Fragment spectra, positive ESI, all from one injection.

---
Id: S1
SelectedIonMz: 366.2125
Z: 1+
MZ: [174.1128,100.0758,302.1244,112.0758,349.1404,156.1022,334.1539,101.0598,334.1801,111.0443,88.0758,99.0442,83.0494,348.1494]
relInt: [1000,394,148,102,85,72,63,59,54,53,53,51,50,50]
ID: Ion C16H32NO8+, likely [M+H]+ of C16H31NO8; structure open. Confidence 0.87. Observed at 2.2 min.
Fragment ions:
- 83.0494 C5H7O+
- 88.0758 C4H10NO+
- 99.0442 C5H7O2+
- 100.0758 C5H10NO+
- 101.0598 C5H9O2+
- 111.0443 C6H7O2+
- 112.0758 C6H10NO+
- 156.1022 C8H14NO2+
- 174.1128 C8H16NO3+

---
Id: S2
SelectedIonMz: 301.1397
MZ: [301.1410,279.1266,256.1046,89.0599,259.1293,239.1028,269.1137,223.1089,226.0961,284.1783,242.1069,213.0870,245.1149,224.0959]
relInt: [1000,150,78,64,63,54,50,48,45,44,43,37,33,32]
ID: Ion C13H21N2O6+, likely [M+H]+ of C13H20N2O6; structure open. Observed at 1.0 min.

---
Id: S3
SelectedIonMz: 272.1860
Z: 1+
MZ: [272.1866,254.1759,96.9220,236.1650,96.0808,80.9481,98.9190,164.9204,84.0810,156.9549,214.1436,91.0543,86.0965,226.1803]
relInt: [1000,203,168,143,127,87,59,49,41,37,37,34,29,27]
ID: Ion C14H26NO4+, likely [M+H]+ of C14H25NO4; structure open. Confidence 0.78. Observed at 0.7 min.
Fragment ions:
- 84.0810 C5H10N+
- 86.0965 C5H12N+
- 91.0543 C7H7+
- 96.0808 C6H10N+
- 214.1436 C11H20NO3+ loss of C3H6O
- 226.1803 C13H24NO2+ loss of CH2O2
- 236.1650 C14H22NO2+ loss of 2 H2O
- 254.1759 C14H24NO3+ loss of H2O
- 272.1866 precursor

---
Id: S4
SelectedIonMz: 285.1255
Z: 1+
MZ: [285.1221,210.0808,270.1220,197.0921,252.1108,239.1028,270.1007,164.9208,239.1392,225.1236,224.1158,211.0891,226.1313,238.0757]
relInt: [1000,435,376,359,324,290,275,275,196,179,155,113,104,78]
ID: No confident formula. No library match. Observed at 0.8 min.

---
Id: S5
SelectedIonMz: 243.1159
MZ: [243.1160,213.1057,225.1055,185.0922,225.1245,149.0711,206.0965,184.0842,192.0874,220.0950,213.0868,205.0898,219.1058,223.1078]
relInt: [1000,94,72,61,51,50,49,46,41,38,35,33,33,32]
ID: Neutral losses: H2O to 225.1055, CH2O to 213.1057. No confident formula. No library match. Observed at 0.9 min.

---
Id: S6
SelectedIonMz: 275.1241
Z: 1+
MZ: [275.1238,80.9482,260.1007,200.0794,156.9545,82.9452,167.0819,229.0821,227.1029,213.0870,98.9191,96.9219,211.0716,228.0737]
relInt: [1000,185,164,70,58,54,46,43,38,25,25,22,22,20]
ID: Ion C11H19N2O6+, likely [M+H]+ of C11H18N2O6; structure open. Class: Carboxylic acids and derivatives. Confidence 0.91. Observed at 0.8 min.
Structure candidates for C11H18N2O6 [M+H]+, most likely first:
- Palythine-serine, COC1=C(NC(CO)C(=O)O)CC(O)(CO)CC1=N, p=0.30
- COC1=C(NCO)CC(O)(CO)CC1=NCC(=O)O (in silico), p=0.03
- none of these, p=0.67
Fragment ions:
- 167.0819 C8H11N2O2+
- 200.0794 C8H12N2O4+•
- 211.0716 C9H11N2O4+ loss of C2H8O2
- 213.0870 C9H13N2O4+ loss of C2H6O2
- 227.1029 C10H15N2O4+ loss of CH4O2
- 228.0737 C9H12N2O5+•
- 229.0821 C9H13N2O5+ loss of C2H6O
- 260.1007 C10H16N2O6+•
- 275.1238 precursor

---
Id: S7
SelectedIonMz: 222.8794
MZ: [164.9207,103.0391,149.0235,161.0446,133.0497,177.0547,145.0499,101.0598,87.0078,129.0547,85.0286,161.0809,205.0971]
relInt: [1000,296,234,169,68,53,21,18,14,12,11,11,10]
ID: No confident formula. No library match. Observed at 0.8 min.

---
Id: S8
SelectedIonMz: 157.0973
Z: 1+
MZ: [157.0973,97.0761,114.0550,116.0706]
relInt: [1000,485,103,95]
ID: Ion C7H13N2O2+, likely [M+H]+ of C7H12N2O2; structure open. Confidence 0.89. Observed at 0.9 min.
Structure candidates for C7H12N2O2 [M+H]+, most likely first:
- methyl 2-methyl-1,4,5,6-tetrahydropyrimidine-6-carboxylate, COC(=O)C1CCN=C(C)N1, p=0.20
- none of these, p=0.80
Fragment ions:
- 97.0761 C5H9N2+ loss of C2H4O2
- 114.0550 C5H8NO2+ loss of C2H5N
- 116.0706 C5H10NO2+ loss of C2H3N
- 157.0973 precursor

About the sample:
Source given for the study: Ocean Environmental Samples
Mass spectrometer: Q Exactive
Study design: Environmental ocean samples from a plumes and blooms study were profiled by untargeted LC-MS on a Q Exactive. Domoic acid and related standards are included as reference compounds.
Method: Q Exactive LC-MS
Study: 220420 PlumesBlooms EnvMetabOrbi
Keywords: Ocean
